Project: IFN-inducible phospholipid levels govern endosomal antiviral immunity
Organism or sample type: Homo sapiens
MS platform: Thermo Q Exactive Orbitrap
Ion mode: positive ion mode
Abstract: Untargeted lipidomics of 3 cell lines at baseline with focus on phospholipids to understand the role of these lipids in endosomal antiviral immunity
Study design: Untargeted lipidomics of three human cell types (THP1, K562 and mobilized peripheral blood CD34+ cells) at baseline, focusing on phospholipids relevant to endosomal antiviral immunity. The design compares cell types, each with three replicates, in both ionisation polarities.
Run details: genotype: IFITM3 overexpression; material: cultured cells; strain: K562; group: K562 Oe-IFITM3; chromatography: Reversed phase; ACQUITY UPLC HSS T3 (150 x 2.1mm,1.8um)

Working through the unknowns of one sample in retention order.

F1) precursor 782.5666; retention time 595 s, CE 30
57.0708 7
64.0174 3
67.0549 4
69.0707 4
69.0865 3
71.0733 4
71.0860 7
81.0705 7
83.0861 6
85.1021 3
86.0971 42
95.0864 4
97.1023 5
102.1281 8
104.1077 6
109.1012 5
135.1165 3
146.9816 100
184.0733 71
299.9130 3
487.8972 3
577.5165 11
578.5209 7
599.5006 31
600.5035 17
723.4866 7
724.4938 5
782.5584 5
Likely formula C42H82NO8P ([M+Na]+, ion C42H82NNaO8P+). Class: Glycerophospholipids. Estimated probability 0.72.
Peak assignments: 57.0708: C4H9+ | 71.0860: C5H11+ | 81.0705: C6H9+ | 83.0861: C6H11+ | 86.0971: C5H12N+ | 95.0864: C7H11+ | 97.1023: C7H13+ | 102.1281: C6H16N+ | 104.1077: C5H14NO+ | 109.1012: C8H13+ | 146.9816: C2H5NaO4P+

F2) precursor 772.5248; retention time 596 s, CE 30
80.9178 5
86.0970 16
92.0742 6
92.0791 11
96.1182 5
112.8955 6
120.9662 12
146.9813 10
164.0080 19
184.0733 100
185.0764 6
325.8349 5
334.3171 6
Tentative composition C43H76NNaO7P+. Another ion of the same compound would help confirm this. Estimated probability 0.81.
Peak assignments: 86.0970: C5H12N+ | 164.0080: C2H8NNaO4P+

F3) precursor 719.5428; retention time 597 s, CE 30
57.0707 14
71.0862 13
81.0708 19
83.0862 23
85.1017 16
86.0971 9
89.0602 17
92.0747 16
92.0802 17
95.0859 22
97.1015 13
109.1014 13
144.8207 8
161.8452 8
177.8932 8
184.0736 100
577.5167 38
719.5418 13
A weak lead: PE 34:1, C39H76NO8P, [M+H]+. What was isolated is the M+1 isotope of that ion. Estimated probability 0.64.

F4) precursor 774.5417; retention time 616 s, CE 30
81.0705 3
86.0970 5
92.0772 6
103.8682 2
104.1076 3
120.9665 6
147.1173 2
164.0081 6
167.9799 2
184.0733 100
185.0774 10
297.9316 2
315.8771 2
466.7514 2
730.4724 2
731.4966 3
Tentative composition C43H78NNaO7P+. Class: Glycerophospholipids. Another ion of the same compound would help confirm this. Estimated probability 0.85.
Peak assignments: 86.0970: C5H12N+ | 164.0081: C2H8NNaO4P+

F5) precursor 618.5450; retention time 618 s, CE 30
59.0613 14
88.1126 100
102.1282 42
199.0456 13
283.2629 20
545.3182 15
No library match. Tentative formulas, best first: C39H72NO4+, score 0.65. By mass alone: 102.1282 C6H16N+, 88.1126 C5H14N+.

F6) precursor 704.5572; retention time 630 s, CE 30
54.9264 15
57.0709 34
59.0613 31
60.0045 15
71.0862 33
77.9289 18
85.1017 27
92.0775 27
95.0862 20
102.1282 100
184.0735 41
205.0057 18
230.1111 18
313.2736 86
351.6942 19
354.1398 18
Probably PE O-34:1, C39H78NO7P, as [M+H]+. A better scan would help confirm this. Estimated probability 0.79.
Peak assignments: 57.0709: C4H9+ | 71.0862: C5H11+ | 85.1017: C6H13+ | 95.0862: C7H11+ | 102.1282: C6H16N+ | 184.0735: C5H15NO4P+

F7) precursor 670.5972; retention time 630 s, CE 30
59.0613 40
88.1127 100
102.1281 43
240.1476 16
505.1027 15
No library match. Formula: undetermined. By mass alone: 102.1281 C6H16N+, 88.1127 C5H14N+.

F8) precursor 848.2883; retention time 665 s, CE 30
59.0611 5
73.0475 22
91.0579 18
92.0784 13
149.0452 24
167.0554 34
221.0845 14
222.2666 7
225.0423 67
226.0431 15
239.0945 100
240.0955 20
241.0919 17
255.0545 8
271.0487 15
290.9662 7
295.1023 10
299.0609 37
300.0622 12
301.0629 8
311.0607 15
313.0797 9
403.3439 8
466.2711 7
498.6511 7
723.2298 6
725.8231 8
Reads as siloxane background ion. Estimated probability 0.95.
